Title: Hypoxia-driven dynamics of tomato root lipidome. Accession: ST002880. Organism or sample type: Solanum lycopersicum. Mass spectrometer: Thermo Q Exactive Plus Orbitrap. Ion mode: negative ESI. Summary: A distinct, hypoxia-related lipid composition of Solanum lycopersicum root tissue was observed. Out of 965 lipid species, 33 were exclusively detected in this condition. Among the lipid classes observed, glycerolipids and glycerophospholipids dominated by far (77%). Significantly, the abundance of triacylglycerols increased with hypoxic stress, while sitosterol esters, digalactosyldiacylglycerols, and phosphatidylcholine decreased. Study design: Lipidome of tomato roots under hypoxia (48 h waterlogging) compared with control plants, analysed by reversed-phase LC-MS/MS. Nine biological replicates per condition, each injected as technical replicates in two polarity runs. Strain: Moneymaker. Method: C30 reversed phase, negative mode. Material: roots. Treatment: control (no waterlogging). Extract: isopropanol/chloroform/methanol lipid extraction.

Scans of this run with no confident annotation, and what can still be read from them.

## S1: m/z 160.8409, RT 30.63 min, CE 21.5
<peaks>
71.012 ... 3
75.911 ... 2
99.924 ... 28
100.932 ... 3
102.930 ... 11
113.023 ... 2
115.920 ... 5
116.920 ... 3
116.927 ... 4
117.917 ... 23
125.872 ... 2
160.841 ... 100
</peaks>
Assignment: Likely inorganic or metal-containing ion. Estimated probability 0.80. The spectrum may be mixed.

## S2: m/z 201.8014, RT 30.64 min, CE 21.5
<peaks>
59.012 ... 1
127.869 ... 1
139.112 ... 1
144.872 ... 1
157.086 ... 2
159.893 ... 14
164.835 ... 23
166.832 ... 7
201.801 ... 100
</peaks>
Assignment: Likely inorganic or metal-containing ion. Estimated probability 0.80.

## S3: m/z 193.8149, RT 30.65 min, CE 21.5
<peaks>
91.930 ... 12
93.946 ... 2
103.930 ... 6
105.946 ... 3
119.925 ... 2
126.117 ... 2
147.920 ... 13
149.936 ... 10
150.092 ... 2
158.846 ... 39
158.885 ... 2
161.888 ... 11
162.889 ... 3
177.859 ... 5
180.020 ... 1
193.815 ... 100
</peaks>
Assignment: Likely inorganic or metal-containing ion. Estimated probability 0.80. The spectrum may be mixed.

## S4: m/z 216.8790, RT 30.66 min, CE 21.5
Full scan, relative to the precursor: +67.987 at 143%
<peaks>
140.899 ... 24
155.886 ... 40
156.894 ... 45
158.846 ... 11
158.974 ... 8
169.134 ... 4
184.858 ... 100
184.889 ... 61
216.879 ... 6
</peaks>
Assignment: Likely inorganic or metal-containing ion. Estimated probability 0.80.

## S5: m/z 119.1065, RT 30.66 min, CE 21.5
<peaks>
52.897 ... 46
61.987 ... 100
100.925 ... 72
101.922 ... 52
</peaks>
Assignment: Likely inorganic or metal-containing ion. This scan alone may not settle the call. Estimated probability 0.78. The spectrum may be mixed.

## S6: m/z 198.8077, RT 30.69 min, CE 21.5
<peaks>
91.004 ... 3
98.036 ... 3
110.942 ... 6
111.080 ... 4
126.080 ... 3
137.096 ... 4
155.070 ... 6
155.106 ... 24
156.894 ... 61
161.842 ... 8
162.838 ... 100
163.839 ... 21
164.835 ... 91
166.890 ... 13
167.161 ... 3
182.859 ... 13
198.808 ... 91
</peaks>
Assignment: Likely inorganic or metal-containing ion. Estimated probability 0.80. The spectrum may be mixed.

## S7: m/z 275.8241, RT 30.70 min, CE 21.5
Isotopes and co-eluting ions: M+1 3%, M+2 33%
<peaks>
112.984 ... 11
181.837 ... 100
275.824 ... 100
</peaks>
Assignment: Likely inorganic or metal-containing ion. This scan alone may not settle the call. Estimated probability 0.78.

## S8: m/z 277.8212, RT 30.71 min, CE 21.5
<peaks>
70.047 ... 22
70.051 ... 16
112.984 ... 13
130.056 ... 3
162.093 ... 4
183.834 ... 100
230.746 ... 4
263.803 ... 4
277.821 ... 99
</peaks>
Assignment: Likely inorganic or metal-containing ion. This scan alone may not settle the call. Estimated probability 0.78.

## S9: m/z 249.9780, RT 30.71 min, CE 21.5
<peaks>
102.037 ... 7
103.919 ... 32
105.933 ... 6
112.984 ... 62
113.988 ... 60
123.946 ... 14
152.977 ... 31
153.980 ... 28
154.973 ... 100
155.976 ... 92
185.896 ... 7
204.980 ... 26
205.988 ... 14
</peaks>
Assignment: Likely inorganic or metal-containing ion. Estimated probability 0.80. The spectrum may be mixed.

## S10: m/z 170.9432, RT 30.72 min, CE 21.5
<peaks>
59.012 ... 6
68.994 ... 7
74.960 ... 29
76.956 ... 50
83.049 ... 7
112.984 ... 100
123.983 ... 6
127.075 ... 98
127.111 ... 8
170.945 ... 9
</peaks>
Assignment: Likely inorganic or metal-containing ion. Estimated probability 0.80. The spectrum may be mixed.

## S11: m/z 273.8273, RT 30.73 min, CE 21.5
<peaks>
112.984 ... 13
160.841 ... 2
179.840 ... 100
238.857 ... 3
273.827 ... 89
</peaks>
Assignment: Likely inorganic or metal-containing ion. This scan alone may not settle the call. Estimated probability 0.78.

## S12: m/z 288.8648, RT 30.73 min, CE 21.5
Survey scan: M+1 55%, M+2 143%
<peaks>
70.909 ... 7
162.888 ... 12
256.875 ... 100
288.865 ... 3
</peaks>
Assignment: Likely inorganic or metal-containing ion. Estimated probability 0.80.

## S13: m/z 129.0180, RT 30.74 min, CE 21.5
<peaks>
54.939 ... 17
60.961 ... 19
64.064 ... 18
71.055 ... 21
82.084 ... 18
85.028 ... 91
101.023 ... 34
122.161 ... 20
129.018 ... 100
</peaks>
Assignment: Losses from the precursor: CO to 101.023, CO2 to 85.028. The spectrum may be mixed.

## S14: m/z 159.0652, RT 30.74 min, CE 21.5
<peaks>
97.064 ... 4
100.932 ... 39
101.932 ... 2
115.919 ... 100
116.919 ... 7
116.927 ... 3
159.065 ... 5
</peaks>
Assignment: Likely inorganic or metal-containing ion. Estimated probability 0.80. The spectrum may be mixed.

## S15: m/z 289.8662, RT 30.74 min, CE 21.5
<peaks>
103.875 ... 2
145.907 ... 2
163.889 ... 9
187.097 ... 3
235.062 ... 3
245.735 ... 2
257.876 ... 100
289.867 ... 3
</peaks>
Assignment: Likely inorganic or metal-containing ion. This scan alone may not settle the call. Estimated probability 0.78.

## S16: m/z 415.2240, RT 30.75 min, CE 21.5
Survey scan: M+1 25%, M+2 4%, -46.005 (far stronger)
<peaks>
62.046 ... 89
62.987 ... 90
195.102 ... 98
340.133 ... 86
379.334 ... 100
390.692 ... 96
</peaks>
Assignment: Ion formula probably C23H31N2O5-. Much of the strong signal is not assigned to this ion.
